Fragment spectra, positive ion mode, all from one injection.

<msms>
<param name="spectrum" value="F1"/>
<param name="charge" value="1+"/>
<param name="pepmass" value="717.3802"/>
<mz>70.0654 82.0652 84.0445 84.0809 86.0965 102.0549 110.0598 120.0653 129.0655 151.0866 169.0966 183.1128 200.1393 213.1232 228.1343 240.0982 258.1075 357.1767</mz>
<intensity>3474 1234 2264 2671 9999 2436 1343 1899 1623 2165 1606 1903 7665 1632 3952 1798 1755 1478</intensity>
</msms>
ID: By mass alone: 151.0866 C8H11N2O+, 129.0655 C5H9N2O2+, 120.0653 C4H10NO3+, 102.0549 C4H8NO2+, 86.0965 C5H12N+, 84.0809 C5H10N+, 84.0445 C4H6NO+, 82.0652 C5H8N+, 70.0654 C4H8N+. Often a marker: 86.0965 (leucine or isoleucine immonium), 84.0809 (lysine or pipecolate immonium), 84.0445 (glutamate or glutamine fragment); isomers are possible. Eluted at 126 s.

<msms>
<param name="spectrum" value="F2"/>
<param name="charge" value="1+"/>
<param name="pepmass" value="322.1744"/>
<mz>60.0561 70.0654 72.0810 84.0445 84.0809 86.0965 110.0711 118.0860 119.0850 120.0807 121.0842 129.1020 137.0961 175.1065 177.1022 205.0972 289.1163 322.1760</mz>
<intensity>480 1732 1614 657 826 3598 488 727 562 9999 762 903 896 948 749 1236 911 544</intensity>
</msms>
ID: Likely formula C16H23N3O4 ([M+H]+, ion C16H24N3O4+). A better scan would help confirm this. Eluted at 126 s.
Peaks:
- 70.0654 C4H8N+
- 72.0810 C4H10N+
- 84.0445 C4H6NO+
- 84.0809 C5H10N+
- 86.0965 C5H12N+
- 110.0711 C5H8N3+
- 118.0860 C5H12NO2+
- 119.0850 C9H11+
- 120.0807 C8H10N+
- 129.1020 C6H13N2O+
- 137.0961 C9H13O+
- 177.1022 C10H13N2O+
- 205.0972 C11H13N2O2+
- 322.1760 C16H24N3O4+ precursor

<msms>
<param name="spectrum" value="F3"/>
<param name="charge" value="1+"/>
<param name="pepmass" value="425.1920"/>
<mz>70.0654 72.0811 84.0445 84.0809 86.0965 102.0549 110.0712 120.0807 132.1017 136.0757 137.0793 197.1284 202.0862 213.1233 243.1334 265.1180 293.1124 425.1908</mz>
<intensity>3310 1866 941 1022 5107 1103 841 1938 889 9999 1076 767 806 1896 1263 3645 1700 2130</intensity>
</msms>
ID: Likely formula C20H28N2O8 ([M+H]+, ion C20H29N2O8+). A better scan would help confirm this. Eluted at 127 s.
Structure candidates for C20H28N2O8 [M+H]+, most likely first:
- O=C(CNC(Cc1ccccc1)C(=O)N1CCCC1C(=O)O)C(O)C(O)C(O)CO (in silico) 0.08
- O=C(O)C1CCCN1C(=O)C(Cc1ccccc1)NCC1(O)OC(CO)C(O)C1O (in silico) 0.03
- none of these 0.89
Peaks:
- 70.0654 C4H8N+
- 72.0811 C4H10N+
- 84.0445 C4H6NO+
- 84.0809 C5H10N+
- 86.0965 C5H12N+
- 102.0549 C4H8NO2+
- 120.0807 C8H10N+
- 132.1017 C6H14NO2+
- 136.0757 C8H10NO+
- 197.1284 C10H17N2O2+
- 202.0862 C12H12NO2+
- 213.1233 C10H17N2O3+
- 243.1334 C11H19N2O4+
- 265.1180 C13H17N2O4+
- 293.1124 C14H17N2O5+
- 425.1908 C20H29N2O8+ precursor

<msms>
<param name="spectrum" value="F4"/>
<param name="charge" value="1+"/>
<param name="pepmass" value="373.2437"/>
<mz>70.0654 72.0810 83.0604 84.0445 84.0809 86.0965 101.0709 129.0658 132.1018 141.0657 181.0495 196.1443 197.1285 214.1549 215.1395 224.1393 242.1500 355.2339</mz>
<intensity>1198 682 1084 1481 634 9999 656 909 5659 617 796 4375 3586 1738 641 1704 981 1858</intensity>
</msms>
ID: [M+H]+ of C17H32N4O5; a weak lead is Gln-Leu-Ile, CCC(C)C(NC(=O)C(CC(C)C)NC(=O)C(N)CCC(N)=O)C(=O)O or something close to it. Eluted at 127 s.
Structure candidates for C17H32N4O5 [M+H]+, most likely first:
- Gln-Ile-Leu, CCC(C)C(NC(=O)C(N)CCC(N)=O)C(=O)NC(CC(C)C)C(=O)O 0.08
- Gln-Leu-Ile, CCC(C)C(NC(=O)C(CC(C)C)NC(=O)C(N)CCC(N)=O)C(=O)O 0.05
- Gln-Leu-Leu, CC(C)CC(NC(=O)C(CC(C)C)NC(=O)C(N)CCC(N)=O)C(=O)O 0.05
- none of these 0.82
Peaks:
- 70.0654 C4H8N+
- 72.0810 C4H10N+
- 83.0604 C4H7N2+
- 84.0445 C4H6NO+
- 84.0809 C5H10N+
- 86.0965 C5H12N+
- 101.0709 C4H9N2O+
- 129.0658 C5H9N2O2+
- 132.1018 C6H14NO2+
- 141.0657 C6H9N2O2+
- 181.0495 C9H9O4+
- 196.1443 C10H18N3O+
- 197.1285 C10H17N2O2+
- 214.1549 C10H20N3O2+
- 215.1395 C10H19N2O3+
- 224.1393 C11H18N3O2+
- 242.1500 C11H20N3O3+
- 355.2339 C17H31N4O4+ (H2O lost)

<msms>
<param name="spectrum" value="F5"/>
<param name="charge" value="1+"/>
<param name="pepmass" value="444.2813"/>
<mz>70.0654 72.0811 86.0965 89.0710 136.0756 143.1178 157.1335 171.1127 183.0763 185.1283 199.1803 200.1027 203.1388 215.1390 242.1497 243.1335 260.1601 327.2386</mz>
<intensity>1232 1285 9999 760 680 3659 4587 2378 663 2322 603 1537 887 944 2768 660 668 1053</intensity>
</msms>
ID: Ion formula probably C20H38N5O6+. Eluted at 128 s.
Peaks:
- 70.0654 C4H8N+
- 72.0811 C4H10N+
- 86.0965 C5H12N+
- 89.0710 C3H9N2O+
- 136.0756 C8H10NO+
- 143.1178 C7H15N2O+
- 157.1335 C8H17N2O+
- 171.1127 C8H15N2O2+
- 183.0763 C8H11N2O3+
- 185.1283 C9H17N2O2+
- 199.1803 C11H23N2O+
- 200.1027 C8H14N3O3+
- 203.1388 C9H19N2O3+
- 215.1390 C10H19N2O3+
- 242.1497 C11H20N3O3+
- 243.1335 C11H19N2O4+
- 260.1601 C11H22N3O4+
- 327.2386 C16H31N4O3+

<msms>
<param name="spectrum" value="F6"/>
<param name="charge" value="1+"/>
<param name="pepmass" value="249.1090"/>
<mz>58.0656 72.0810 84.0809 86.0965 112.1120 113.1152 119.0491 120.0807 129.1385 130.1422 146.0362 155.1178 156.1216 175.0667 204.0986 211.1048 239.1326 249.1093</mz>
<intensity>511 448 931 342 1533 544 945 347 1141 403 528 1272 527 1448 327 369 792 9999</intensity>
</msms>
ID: By mass alone: 129.1385 C7H17N2+, 120.0807 C8H10N+, 86.0965 C5H12N+, 84.0809 C5H10N+, 72.0810 C4H10N+, 58.0656 C3H8N+. Often a marker: 120.0807 (phenylalanine immonium), 86.0965 (leucine or isoleucine immonium), 84.0809 (lysine or pipecolate immonium); isomers are possible. Eluted at 128 s.

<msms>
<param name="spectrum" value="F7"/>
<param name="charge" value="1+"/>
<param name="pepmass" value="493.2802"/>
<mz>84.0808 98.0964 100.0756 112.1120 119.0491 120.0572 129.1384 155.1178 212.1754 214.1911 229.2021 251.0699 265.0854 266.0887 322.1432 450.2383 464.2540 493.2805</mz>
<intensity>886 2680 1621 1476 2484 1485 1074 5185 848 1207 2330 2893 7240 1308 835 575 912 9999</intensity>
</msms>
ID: [M+H]+ of C28H36N4O4; a weak lead is O=C1C2c3cc(ccc3OC2c2ccc(O)cc2)C2CC(O)=NCCCN1CCCCNCCCN2 or something close to it. Class: 2-arylbenzofuran flavonoids. Eluted at 128 s.
Structure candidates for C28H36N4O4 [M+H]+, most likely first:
- O=C1C2c3cc(ccc3OC2c2ccc(O)cc2)C2CC(O)=NCCCN1CCCCNCCCN2 0.35
- O=C1CC2NCCCNCCCCN(CCCN1)C(=O)C=Cc1ccc(O)c(c1)Oc1ccc2cc1 0.12
- O=C1CC2NCCCNCCCCN(CCCN1)C(=O)C1c3c(cccc32)OC1c1ccc(O)cc1 0.11
- O=C1CC2NCCCCNCCCN(CCCN1)C(=O)C1c3cc2ccc3OC1c1ccc(O)cc1 0.06
- none of these 0.36
Peaks:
- 84.0808 C5H10N+
- 98.0964 C6H12N+
- 100.0756 C5H10NO+
- 112.1120 C7H14N+
- 119.0491 C8H7O+
- 120.0572 C8H8O+•
- 129.1384 C7H17N2+
- 155.1178 C8H15N2O+
- 212.1754 C11H22N3O+
- 214.1911 C11H24N3O+
- 229.2021 C11H25N4O+
- 251.0699 C16H11O3+
- 265.0854 C17H13O3+
- 322.1432 C20H20NO3+
- 450.2383 C26H32N3O4+ (C2H5N lost)
- 464.2540 C27H34N3O4+ (CH3N lost)
- 493.2805 C28H37N4O4+ precursor

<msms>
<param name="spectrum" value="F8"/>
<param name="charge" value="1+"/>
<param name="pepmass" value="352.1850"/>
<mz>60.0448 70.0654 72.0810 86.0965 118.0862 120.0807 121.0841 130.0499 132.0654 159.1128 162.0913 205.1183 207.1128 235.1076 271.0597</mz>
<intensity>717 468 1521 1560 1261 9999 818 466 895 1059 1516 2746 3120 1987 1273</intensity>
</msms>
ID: [M+H]+ of C17H25N3O5; probably Phe-Ser-Val, CC(C)C(NC(=O)C(CO)NC(=O)C(N)Cc1ccccc1)C(=O)O or a near isomer. Class: Carboxylic acids and derivatives. Eluted at 128 s.
Structure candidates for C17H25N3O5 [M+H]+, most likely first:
- Phe-Ser-Val, CC(C)C(NC(=O)C(CO)NC(=O)C(N)Cc1ccccc1)C(=O)O 0.72
- none of these 0.28
Peaks:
- 60.0448 C2H6NO+
- 70.0654 C4H8N+
- 72.0810 C4H10N+
- 86.0965 C5H12N+
- 118.0862 C5H12NO2+
- 120.0807 C8H10N+
- 130.0499 C5H8NO3+
- 132.0654 C5H10NO3+
- 159.1128 C7H15N2O2+
- 162.0913 C10H12NO+
- 205.1183 C8H17N2O4+
- 207.1128 C11H15N2O2+
- 235.1076 C12H15N2O3+

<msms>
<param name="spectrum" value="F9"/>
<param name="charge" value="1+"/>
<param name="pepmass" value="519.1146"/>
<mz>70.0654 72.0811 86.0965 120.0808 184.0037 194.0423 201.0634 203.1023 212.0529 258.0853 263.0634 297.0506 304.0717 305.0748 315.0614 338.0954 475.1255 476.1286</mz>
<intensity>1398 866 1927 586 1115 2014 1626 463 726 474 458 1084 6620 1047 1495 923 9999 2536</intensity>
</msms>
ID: Likely formula C20H24N4O9S ([M+Na]+, ion C20H24N4NaO9S+). Class: Carboxylic acids and derivatives. This ion alone may not settle the call. Eluted at 129 s.
Peaks:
- 70.0654 C4H8N+
- 72.0811 C4H10N+
- 86.0965 C5H12N+
- 120.0808 C8H10N+
- 194.0423 C7H9NNaO4+
- 201.0634 C9H10N2NaO2+
- 203.1023 C8H15N2O4+
- 258.0853 C11H13N3NaO3+
- 475.1255 C19H24N4NaO7S+ (CO2 lost)

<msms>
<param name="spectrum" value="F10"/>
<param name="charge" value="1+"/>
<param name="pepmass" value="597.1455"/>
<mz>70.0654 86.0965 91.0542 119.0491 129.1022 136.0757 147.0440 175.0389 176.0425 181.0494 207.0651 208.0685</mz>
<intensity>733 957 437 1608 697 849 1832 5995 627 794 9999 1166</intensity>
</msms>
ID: Ion formula probably C26H29O16+. A better scan would help confirm this. Eluted at 129 s.
Peaks:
- 91.0542 C7H7+
- 119.0491 C8H7O+
- 147.0440 C9H7O2+
- 175.0389 C10H7O3+
- 181.0494 C9H9O4+
- 207.0651 C11H11O4+

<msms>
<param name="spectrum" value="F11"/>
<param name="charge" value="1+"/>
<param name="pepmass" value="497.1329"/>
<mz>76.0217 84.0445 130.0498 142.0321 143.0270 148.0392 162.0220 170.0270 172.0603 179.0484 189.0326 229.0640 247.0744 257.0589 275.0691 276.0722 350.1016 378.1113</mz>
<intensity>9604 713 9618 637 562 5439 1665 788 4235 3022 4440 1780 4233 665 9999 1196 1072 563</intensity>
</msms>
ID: Likely formula C20H24N4O9S ([M+H]+, ion C20H25N4O9S+). Class: Carboxylic acids and derivatives. Eluted at 129 s.
Peaks:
- 76.0217 C2H6NS+
- 84.0445 C4H6NO+
- 130.0498 C5H8NO3+
- 142.0321 C6H8NOS+
- 143.0270 C5H7N2OS+
- 148.0392 C8H6NO2+
- 162.0220 C5H8NO3S+
- 170.0270 C7H8NO2S+
- 172.0603 C7H10NO4+
- 350.1016 C12H20N3O7S+
- 378.1113 C17H20N3O5S+

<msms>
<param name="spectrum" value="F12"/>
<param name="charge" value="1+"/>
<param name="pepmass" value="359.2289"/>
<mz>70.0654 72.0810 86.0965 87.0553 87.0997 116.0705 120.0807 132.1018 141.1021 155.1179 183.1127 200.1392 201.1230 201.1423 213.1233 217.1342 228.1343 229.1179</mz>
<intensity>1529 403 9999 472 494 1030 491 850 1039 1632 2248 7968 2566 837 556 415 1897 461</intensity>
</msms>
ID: [M+H]+ of C16H30N4O5; a weak lead is Asn-Leu-Ile, CCC(C)C(NC(=O)C(CC(C)C)NC(=O)C(N)CC(N)=O)C(=O)O or something close to it. Class: Polypeptides. Eluted at 130 s.
Peaks:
- 70.0654 C4H8N+
- 72.0810 C4H10N+
- 86.0965 C5H12N+
- 87.0553 C3H7N2O+
- 116.0705 C5H10NO2+
- 120.0807 C8H10N+
- 132.1018 C6H14NO2+
- 141.1021 C7H13N2O+
- 155.1179 C8H15N2O+
- 183.1127 C9H15N2O2+
- 200.1392 C9H18N3O2+
- 201.1230 C9H17N2O3+
- 213.1233 C10H17N2O3+
- 217.1342 C13H17N2O+
- 228.1343 C10H18N3O3+
- 229.1179 C10H17N2O4+

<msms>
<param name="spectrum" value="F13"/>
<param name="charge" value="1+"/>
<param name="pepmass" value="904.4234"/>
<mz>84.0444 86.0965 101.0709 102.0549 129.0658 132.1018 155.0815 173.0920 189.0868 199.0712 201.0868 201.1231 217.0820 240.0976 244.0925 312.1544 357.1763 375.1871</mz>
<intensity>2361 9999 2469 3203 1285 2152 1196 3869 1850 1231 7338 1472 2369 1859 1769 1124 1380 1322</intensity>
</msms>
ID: By mass alone: 173.0920 C7H13N2O3+, 155.0815 C7H11N2O2+, 132.1018 C6H14NO2+, 129.0658 C5H9N2O2+, 102.0549 C4H8NO2+, 101.0709 C4H9N2O+, 86.0965 C5H12N+, 84.0444 C4H6NO+. Often a marker: 86.0965 (leucine or isoleucine immonium), 84.0444 (glutamate or glutamine fragment); isomers are possible. Eluted at 131 s.

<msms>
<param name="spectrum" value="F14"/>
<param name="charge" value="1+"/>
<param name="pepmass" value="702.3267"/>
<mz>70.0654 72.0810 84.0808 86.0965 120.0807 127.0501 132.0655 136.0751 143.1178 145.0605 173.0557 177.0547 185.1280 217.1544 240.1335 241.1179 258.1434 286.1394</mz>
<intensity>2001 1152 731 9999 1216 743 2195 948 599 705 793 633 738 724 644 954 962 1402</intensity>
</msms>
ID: Likely formula C29H47N7O13 ([M+H]+, ion C29H48N7O13+). A better scan would help confirm this. Eluted at 131 s.
Peaks:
- 70.0654 C4H8N+
- 72.0810 C4H10N+
- 84.0808 C5H10N+
- 86.0965 C5H12N+
- 120.0807 C8H10N+
- 127.0501 C5H7N2O2+
- 132.0655 C5H10NO3+
- 136.0751 C8H10NO+
- 143.1178 C7H15N2O+
- 145.0605 C5H9N2O3+
- 173.0557 C6H9N2O4+
- 177.0547 C10H9O3+
- 185.1280 C9H17N2O2+
- 217.1544 C10H21N2O3+
- 240.1335 C11H18N3O3+
- 241.1179 C11H17N2O4+
- 286.1394 C12H20N3O5+

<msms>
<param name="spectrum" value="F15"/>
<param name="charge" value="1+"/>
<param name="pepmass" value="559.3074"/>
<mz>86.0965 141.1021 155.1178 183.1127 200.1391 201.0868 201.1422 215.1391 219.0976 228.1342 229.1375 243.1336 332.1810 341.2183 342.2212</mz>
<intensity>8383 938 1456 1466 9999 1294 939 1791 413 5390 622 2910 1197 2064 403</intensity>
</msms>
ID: Likely formula C24H42N6O9 ([M+H]+, ion C24H43N6O9+). Eluted at 132 s.
Peaks:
- 86.0965 C5H12N+
- 141.1021 C7H13N2O+
- 155.1178 C8H15N2O+
- 183.1127 C9H15N2O2+
- 200.1391 C9H18N3O2+
- 201.0868 C8H13N2O4+
- 215.1391 C10H19N2O3+
- 219.0976 C8H15N2O5+
- 228.1342 C10H18N3O3+
- 243.1336 C11H19N2O4+
- 332.1810 C14H26N3O6+

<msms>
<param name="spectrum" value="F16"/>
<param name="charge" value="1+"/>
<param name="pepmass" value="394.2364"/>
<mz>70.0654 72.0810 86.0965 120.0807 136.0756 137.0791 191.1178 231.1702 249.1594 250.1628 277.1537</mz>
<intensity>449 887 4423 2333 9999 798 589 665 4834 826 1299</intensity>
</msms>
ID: By mass alone: 120.0807 C8H10N+, 86.0965 C5H12N+, 72.0810 C4H10N+. Often a marker: 120.0807 (phenylalanine immonium), 86.0965 (leucine or isoleucine immonium); isomers are possible. Candidate ion formulas, none certain: C17H36N3O5S+ 0.11. Eluted at 133 s.

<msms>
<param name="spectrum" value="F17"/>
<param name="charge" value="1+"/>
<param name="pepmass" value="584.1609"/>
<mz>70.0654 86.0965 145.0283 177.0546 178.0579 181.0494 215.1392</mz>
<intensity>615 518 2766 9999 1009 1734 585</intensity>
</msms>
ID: Ion formula probably C25H30NO15+. Eluted at 134 s.
Structure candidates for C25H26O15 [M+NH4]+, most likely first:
- COc1cc(C=CC(=O)OC(C(=O)O)C(O)C(O)C(OC(=O)c2cc(OC)c(O)c(OC)c2)C(=O)O)ccc1O (in silico) 0.09
- COc1cc(C=CC(=O)OC(C(O)C(=O)O)C(O)C(OC(=O)c2cc(OC)c(O)c(OC)c2)C(=O)O)ccc1O (in silico) 0.04
- none of these 0.87
Peaks:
- 145.0283 C9H5O2+
- 177.0546 C10H9O3+
- 181.0494 C9H9O4+

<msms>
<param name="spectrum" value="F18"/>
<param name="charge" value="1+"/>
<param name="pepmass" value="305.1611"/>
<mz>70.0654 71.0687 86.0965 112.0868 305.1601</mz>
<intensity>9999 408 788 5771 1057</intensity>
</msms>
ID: Ion formula probably C15H21N4O3+. Eluted at 134 s.
Structure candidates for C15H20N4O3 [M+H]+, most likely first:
- COc1cc(C=CC(=O)NC2CCCN2C(=N)N)ccc1O (in silico) 0.13
- none of these 0.87
Peaks:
- 70.0654 C4H8N+
- 86.0965 C5H12N+
- 112.0868 C5H10N3+
- 305.1601 C15H21N4O3+ precursor

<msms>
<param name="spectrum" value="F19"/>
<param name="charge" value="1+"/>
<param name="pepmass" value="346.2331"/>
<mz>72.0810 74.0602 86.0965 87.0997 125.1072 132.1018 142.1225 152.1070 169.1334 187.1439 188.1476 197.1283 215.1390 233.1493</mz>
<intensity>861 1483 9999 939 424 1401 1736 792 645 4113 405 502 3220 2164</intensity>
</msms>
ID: [M+H]+ of C16H31N3O5; a weak lead is Thr-Leu-Ile, CCC(C)C(NC(=O)C(CC(C)C)NC(=O)C(N)C(C)O)C(=O)O or something close to it. Class: Polypeptides. Eluted at 135 s.
Structure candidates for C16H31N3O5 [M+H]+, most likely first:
- Thr-Ile-Ile, CCC(C)C(NC(=O)C(NC(=O)C(N)C(C)O)C(C)CC)C(=O)O 0.13
- Thr-Ile-Leu, CCC(C)C(NC(=O)C(N)C(C)O)C(=O)NC(CC(C)C)C(=O)O 0.07
- Thr-Leu-Ile, CCC(C)C(NC(=O)C(CC(C)C)NC(=O)C(N)C(C)O)C(=O)O 0.05
- none of these 0.75
Peaks:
- 72.0810 C4H10N+
- 74.0602 C3H8NO+
- 86.0965 C5H12N+
- 125.1072 C7H13N2+
- 132.1018 C6H14NO2+
- 142.1225 C8H16NO+
- 152.1070 C9H14NO+
- 169.1334 C9H17N2O+
- 187.1439 C9H19N2O2+
- 197.1283 C10H17N2O2+
- 215.1390 C10H19N2O3+
- 233.1493 C10H21N2O4+

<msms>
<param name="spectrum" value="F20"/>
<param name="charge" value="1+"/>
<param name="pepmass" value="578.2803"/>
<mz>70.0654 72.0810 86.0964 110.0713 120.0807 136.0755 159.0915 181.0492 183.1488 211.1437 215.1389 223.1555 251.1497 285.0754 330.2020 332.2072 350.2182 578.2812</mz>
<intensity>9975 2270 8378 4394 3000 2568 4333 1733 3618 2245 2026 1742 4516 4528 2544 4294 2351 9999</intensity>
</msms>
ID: Likely formula C25H41N5O9 ([M+Na]+, ion C25H41N5NaO9+). A better scan would help confirm this. Eluted at 135 s.
Peaks:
- 70.0654 C4H8N+
- 72.0810 C4H10N+
- 86.0964 C5H12N+
- 110.0713 C5H8N3+
- 120.0807 C8H10N+
- 136.0755 C8H10NO+
- 159.0915 C10H11N2+
- 183.1488 C10H19N2O+
- 211.1437 C11H19N2O2+
- 215.1389 C10H19N2O3+
- 223.1555 C11H19N4O+
- 330.2020 C15H28N3O5+
- 578.2812 C25H41N5NaO9+ precursor

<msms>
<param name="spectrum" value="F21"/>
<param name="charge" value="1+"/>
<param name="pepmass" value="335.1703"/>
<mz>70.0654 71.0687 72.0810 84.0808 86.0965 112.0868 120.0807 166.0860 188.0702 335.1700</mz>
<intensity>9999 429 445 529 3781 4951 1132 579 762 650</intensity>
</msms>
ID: Ion formula probably C16H23N4O4+. Eluted at 137 s.
Peaks:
- 70.0654 C4H8N+
- 72.0810 C4H10N+
- 84.0808 C5H10N+
- 86.0965 C5H12N+
- 112.0868 C5H10N3+
- 120.0807 C8H10N+
- 166.0860 C9H12NO2+
- 188.0702 C11H10NO2+
- 335.1700 C16H23N4O4+ precursor

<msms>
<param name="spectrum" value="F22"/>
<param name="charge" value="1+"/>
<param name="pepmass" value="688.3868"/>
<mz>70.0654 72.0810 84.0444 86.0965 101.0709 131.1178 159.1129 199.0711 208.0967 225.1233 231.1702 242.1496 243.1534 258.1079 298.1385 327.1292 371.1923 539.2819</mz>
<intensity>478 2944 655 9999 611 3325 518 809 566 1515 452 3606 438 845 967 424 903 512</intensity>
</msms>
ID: Likely formula C30H53N7O11 ([M+H]+, ion C30H54N7O11+). Class: Carboxylic acids and derivatives. Eluted at 137 s.
Peaks:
- 70.0654 C4H8N+
- 72.0810 C4H10N+
- 84.0444 C4H6NO+
- 86.0965 C5H12N+
- 101.0709 C4H9N2O+
- 131.1178 C6H15N2O+
- 159.1129 C7H15N2O2+
- 199.0711 C8H11N2O4+
- 208.0967 C11H14NO3+
- 225.1233 C11H17N2O3+
- 231.1702 C11H23N2O3+
- 242.1496 C11H20N3O3+
- 258.1079 C10H16N3O5+
- 298.1385 C13H20N3O5+
- 539.2819 C24H39N6O8+

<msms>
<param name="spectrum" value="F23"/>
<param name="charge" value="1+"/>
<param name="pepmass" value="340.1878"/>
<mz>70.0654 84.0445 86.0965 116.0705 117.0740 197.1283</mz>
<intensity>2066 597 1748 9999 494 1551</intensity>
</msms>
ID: [M+H]+ of C16H25N3O5; a weak lead is CCC(C)C(NC(=O)C1CCC(=O)N1)C(=O)N1CCCC1C(=O)O or something close to it. Eluted at 139 s.
Structure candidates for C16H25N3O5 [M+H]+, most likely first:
- CCC(C)C(NC(=O)C1CCC(=O)N1)C(=O)N1CCCC1C(=O)O 0.60
- CC(C)CC(NC(=O)C1CCC(=O)N1)C(=O)N1CCCC1C(=O)O 0.11
- none of these 0.29
Peaks:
- 70.0654 C4H8N+
- 84.0445 C4H6NO+
- 86.0965 C5H12N+
- 116.0705 C5H10NO2+
- 197.1283 C10H17N2O2+

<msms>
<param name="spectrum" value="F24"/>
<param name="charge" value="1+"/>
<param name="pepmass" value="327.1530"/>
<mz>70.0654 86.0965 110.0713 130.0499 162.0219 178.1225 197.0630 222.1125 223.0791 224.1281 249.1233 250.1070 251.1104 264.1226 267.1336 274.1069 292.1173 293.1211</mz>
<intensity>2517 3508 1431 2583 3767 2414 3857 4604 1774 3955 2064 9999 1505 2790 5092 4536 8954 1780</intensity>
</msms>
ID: Ion formula probably C15H23N2O6+. Eluted at 139 s.
Peaks:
- 70.0654 C4H8N+
- 86.0965 C5H12N+
- 130.0499 C5H8NO3+
- 178.1225 C11H16NO+
- 222.1125 C12H16NO3+
- 224.1281 C12H18NO3+
- 249.1233 C13H17N2O3+ (C2H6O3 lost)
- 250.1070 C13H16NO4+ (C2H7NO2 lost)
- 264.1226 C14H18NO4+ (CH5NO2 lost)
- 267.1336 C13H19N2O4+ (C2H4O2 lost)
- 274.1069 C15H16NO4+ (2 H2O + NH3 lost)
- 292.1173 C15H18NO5+ (H2O + NH3 lost)

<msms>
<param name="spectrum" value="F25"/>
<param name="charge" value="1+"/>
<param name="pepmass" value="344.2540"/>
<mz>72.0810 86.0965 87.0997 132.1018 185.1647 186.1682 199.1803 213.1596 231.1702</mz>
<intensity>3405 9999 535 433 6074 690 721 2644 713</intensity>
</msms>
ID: [M+H]+ of C17H33N3O4; a weak lead is Val-Leu-Ile, CCC(C)C(NC(=O)C(CC(C)C)NC(=O)C(N)C(C)C)C(=O)O or something close to it. Class: Polypeptides. Eluted at 140 s.
Structure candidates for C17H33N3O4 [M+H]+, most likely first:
- Val-Ile-Ile, CCC(C)C(NC(=O)C(NC(=O)C(N)C(C)C)C(C)CC)C(=O)O 0.06
- Val-Ile-Leu, CCC(C)C(NC(=O)C(N)C(C)C)C(=O)NC(CC(C)C)C(=O)O 0.04
- Val-Leu-Ile, CCC(C)C(NC(=O)C(CC(C)C)NC(=O)C(N)C(C)C)C(=O)O 0.03
- none of these 0.87
Peaks:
- 72.0810 C4H10N+
- 86.0965 C5H12N+
- 132.1018 C6H14NO2+
- 185.1647 C10H21N2O+
- 199.1803 C11H23N2O+
- 213.1596 C11H21N2O2+
- 231.1702 C11H23N2O3+

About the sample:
Organism: Mus musculus
Acquired on: Q Exactive
Study design: Untargeted metabolomics of mice exposed to sleep disruption.
Preparation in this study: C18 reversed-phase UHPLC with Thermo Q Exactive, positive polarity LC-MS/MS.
Treatment: sleep disruption (group not specified)
Strain: C57BL/6N
Method: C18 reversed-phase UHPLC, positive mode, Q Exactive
Project: ONR MouseStudy
Keywords: Sleep disruption
